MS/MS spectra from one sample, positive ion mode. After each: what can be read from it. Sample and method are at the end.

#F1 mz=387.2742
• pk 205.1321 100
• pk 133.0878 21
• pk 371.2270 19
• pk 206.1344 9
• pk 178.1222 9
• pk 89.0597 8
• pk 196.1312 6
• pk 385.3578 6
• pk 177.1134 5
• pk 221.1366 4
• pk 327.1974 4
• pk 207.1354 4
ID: Tentative composition C20H36N4NaO2+. This scan alone may not settle the call. (p = 0.76). Observed at 102 s.
Assigned peaks: m/z 205.1321 C10H18N2NaO+; m/z 196.1312 C9H19NNaO2+

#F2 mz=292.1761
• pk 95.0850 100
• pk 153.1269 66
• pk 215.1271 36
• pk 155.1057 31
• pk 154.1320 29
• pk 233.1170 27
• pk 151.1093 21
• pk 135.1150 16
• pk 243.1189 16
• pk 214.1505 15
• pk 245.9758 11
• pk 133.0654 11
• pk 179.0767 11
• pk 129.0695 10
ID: Ion C13H26NO6+, likely [M+NH4]+ of C13H22O6; structure open. Another ion of the same compound would help confirm this. (p = 0.89). Observed at 186 s.
Assigned peaks: m/z 215.1271 C11H19O4+ (C2H7NO2 lost); m/z 153.1269 C10H17O+; m/z 133.0654 C9H9O+; m/z 129.0695 C10H9+; m/z 95.0850 C7H11+

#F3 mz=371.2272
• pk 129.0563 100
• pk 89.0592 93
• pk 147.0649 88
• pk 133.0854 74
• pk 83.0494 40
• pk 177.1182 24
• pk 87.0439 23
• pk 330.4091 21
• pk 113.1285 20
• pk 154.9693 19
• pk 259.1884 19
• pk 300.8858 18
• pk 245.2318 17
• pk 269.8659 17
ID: Tentative composition C16H35O9+. Some main peaks are unassigned, so the spectrum may be mixed. Observed at 112 s.

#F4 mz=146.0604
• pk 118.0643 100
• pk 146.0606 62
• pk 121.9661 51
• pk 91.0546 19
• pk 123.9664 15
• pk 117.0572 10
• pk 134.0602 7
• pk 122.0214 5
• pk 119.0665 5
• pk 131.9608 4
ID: Ion formula C9H8NO+; adduct and structure open. Observed at 157 s.

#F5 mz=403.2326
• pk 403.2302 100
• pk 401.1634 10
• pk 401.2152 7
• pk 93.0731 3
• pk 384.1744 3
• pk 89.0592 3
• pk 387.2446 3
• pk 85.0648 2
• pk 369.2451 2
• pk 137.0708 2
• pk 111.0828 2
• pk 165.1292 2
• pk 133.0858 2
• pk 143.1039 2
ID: Tentative composition C24H35O3S+. This scan alone may not settle the call. Observed at 180 s.

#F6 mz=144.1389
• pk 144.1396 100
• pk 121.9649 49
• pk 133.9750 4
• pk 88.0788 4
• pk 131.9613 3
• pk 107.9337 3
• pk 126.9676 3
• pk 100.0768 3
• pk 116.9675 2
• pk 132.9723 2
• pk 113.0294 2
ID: Tentative composition C8H18NO+. Observed at 179 s.

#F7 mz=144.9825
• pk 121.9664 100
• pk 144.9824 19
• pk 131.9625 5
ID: Likely inorganic or metal-containing ion. This scan alone may not settle the call. (p = 0.75). Observed at 224 s.

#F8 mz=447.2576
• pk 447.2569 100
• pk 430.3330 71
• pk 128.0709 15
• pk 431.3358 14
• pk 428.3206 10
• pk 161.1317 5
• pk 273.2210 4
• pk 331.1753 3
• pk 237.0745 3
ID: Tentative composition C20H40NaO9+. Another ion of the same compound would help confirm this. Some main peaks are unassigned, so the spectrum may be mixed. Observed at 181 s.

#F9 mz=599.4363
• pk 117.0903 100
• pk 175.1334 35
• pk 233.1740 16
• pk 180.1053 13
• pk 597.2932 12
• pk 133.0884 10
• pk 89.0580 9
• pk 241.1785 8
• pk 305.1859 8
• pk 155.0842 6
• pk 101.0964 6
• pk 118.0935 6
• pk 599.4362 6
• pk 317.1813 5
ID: [M+H]+ of C30H62O11; best candidate, uncertain: PPG (10), CC(O)COC(C)COC(C)COC(C)COC(C)COC(C)COC(C)COC(C)COC(C)COC(C)CO. Likely class: Organooxygen compounds. (p = 0.63). Observed at 200 s.
Assigned peaks: m/z 599.4362 precursor; m/z 233.1740 C12H25O4+; m/z 175.1334 C9H19O3+; m/z 117.0903 C6H13O2+; m/z 101.0964 C6H13O+
Possible structures for C30H62O11 [M+H]+ (probability): PPG (10), CC(O)COC(C)COC(C)COC(C)COC(C)COC(C)COC(C)COC(C)COC(C)COC(C)CO (63%); CC(O)COC(C)COC(C)COC(C)COC(C)COCC(C)OCC(C)OCC(C)OCC(C)OCC(C)O (17%); something else (20%)

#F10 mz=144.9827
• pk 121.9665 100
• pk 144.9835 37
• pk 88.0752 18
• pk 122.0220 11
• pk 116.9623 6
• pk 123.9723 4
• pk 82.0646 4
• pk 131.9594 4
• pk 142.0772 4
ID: Tentative composition C5H2N2NaS+. Observed at 177 s.

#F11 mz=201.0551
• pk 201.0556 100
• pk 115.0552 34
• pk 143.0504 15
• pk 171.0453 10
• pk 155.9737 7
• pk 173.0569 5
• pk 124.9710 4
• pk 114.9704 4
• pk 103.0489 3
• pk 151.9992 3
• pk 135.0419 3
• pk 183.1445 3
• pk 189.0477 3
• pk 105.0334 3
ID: Ion formula C12H9O3+; adduct and structure open. Likely class: Benzodioxoles. (p = 0.96). Observed at 224 s.
Assigned peaks: m/z 201.0556 precursor; m/z 171.0453 C11H7O2+ (CH2O lost); m/z 143.0504 C10H7O+ (C2H2O2 lost); m/z 115.0552 C9H7+ (C3H2O3 lost); m/z 105.0334 C7H5O+ (C5H4O2 lost)
Possible structures for C12H10O4 [M+H-H2O]+ (probability): Piperic Acid, O=C(O)C=CC=Cc1ccc2c(c1)OCO2 (30%); something else (70%)

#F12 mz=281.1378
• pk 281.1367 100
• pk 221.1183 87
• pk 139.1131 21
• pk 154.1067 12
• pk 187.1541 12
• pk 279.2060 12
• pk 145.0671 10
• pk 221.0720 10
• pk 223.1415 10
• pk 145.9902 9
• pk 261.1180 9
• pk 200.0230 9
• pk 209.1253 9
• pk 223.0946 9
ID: Fragments with one fitting formula: 139.1131 C9H15O+. No formula scored well. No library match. Observed at 179 s.

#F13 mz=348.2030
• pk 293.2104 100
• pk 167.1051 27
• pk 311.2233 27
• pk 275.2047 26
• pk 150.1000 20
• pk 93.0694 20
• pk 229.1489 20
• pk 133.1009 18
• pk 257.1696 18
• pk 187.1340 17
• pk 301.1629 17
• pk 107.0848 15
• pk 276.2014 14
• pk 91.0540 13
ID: Tentative composition C16H30NO7+. This scan alone may not settle the call. Some main peaks are unassigned, so the spectrum may be mixed. Observed at 179 s.

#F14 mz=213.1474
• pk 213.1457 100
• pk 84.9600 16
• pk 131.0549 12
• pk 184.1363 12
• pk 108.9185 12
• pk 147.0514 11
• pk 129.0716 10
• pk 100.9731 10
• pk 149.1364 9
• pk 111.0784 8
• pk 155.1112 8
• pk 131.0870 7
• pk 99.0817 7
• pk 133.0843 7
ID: No formula scored well. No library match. Observed at 177 s.

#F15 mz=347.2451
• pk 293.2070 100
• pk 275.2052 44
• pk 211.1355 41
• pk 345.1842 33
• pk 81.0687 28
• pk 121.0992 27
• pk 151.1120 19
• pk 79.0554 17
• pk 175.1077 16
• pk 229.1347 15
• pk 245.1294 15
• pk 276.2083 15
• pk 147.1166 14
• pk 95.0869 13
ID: Tentative composition C18H35O6+. This scan alone may not settle the call. Some main peaks are unassigned, so the spectrum may be mixed. Observed at 180 s.

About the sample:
Species: Homo sapiens
Mass spectrometer: maXis
Sample: material: feces (swab extract); extract: 90% ethanol; method: RP C18 LC-MS/MS positive, maXis qTOF
Study: AMG 500 antibiotics 09222016
